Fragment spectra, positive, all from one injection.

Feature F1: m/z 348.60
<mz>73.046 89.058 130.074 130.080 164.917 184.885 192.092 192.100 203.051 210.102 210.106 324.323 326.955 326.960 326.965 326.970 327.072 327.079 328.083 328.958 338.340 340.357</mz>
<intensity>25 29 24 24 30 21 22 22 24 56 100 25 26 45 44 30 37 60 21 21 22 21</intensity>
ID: No formula scored well. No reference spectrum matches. RT 1428 s.

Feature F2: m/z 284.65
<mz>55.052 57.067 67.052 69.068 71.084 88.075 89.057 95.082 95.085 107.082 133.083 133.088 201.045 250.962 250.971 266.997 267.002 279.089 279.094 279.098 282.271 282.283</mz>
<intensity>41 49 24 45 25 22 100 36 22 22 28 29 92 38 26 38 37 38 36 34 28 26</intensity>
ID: No formula scored well. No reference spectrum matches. RT 1428 s.

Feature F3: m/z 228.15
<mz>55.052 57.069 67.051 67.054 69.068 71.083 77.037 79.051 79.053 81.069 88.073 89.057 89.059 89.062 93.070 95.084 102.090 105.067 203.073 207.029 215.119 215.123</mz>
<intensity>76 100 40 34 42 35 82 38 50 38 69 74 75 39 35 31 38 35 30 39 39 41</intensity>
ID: By mass alone: 93.070 C7H9+, 67.054 C5H7+. No formula scored well. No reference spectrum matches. RT 1430 s.

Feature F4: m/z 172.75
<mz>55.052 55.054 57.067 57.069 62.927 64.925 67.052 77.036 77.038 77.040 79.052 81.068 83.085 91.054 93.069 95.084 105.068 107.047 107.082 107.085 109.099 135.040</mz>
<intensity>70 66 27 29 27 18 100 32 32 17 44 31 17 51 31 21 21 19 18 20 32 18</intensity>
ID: No formula scored well. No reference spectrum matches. RT 1429 s.

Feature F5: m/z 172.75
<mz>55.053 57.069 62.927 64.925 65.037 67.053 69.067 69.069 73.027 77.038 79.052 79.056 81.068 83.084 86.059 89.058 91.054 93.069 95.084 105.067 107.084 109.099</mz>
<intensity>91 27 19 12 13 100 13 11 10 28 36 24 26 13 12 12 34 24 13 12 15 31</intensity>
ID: No formula scored well. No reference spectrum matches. RT 1430 s.

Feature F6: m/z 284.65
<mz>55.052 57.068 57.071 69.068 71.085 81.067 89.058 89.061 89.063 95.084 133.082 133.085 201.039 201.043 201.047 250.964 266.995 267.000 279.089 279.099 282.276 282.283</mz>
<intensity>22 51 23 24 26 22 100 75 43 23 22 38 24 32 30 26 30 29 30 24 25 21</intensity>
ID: No formula scored well. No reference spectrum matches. RT 1430 s.

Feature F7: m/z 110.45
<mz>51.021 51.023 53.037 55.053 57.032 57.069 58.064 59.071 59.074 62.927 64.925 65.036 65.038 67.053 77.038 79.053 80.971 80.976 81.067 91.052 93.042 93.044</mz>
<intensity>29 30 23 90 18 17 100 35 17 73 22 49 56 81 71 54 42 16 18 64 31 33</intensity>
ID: No formula scored well. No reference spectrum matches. RT 1429 s.

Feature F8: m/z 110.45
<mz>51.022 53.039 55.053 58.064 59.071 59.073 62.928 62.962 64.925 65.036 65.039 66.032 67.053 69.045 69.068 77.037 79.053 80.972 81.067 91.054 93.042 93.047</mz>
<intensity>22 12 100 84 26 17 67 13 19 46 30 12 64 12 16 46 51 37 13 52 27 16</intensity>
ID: No formula scored well. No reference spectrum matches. RT 1430 s.

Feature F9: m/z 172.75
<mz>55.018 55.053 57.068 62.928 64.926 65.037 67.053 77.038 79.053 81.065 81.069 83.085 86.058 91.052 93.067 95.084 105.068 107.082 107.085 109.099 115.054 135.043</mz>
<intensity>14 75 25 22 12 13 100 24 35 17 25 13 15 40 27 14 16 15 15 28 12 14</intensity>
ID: No formula scored well. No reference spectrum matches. RT 1428 s.

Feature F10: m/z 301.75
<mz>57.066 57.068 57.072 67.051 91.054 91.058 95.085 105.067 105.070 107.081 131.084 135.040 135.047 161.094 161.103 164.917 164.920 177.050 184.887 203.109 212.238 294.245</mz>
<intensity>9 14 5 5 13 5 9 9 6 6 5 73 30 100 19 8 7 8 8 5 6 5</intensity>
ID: No formula scored well. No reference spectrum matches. RT 1429 s.

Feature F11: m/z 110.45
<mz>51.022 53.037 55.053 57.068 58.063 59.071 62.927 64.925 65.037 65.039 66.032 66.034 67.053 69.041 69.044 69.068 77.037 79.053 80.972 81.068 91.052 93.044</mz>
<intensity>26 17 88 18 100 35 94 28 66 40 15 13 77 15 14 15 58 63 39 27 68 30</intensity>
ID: No formula scored well. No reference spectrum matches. RT 1430 s.

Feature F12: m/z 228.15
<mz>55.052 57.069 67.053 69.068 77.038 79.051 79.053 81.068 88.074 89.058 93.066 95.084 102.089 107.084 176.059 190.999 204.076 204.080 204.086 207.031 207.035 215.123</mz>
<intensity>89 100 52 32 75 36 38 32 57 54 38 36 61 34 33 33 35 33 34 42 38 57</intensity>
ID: No formula scored well. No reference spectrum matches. RT 1428 s.

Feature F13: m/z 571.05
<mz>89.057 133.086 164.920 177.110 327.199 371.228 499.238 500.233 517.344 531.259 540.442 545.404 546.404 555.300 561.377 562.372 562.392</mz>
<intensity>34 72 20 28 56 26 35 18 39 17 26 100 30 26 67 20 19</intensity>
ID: By mass alone: 133.086 C6H13O3+. No formula scored well. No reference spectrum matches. RT 1429 s.

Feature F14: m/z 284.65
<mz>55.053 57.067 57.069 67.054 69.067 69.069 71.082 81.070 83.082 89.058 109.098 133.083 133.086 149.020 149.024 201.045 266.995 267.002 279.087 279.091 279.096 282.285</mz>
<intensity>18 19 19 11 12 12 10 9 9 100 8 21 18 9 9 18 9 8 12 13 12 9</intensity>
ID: By mass alone: 67.054 C5H7+. No formula scored well. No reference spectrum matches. RT 1429 s.

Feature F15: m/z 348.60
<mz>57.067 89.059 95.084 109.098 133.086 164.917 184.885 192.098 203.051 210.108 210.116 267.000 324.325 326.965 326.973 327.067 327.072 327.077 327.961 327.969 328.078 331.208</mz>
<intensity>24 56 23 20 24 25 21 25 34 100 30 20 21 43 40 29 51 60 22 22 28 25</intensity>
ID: By mass alone: 133.086 C6H13O3+, 89.059 C4H9O2+. No formula scored well. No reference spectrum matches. RT 1429 s.

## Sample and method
Species named by the depositors: Water
Study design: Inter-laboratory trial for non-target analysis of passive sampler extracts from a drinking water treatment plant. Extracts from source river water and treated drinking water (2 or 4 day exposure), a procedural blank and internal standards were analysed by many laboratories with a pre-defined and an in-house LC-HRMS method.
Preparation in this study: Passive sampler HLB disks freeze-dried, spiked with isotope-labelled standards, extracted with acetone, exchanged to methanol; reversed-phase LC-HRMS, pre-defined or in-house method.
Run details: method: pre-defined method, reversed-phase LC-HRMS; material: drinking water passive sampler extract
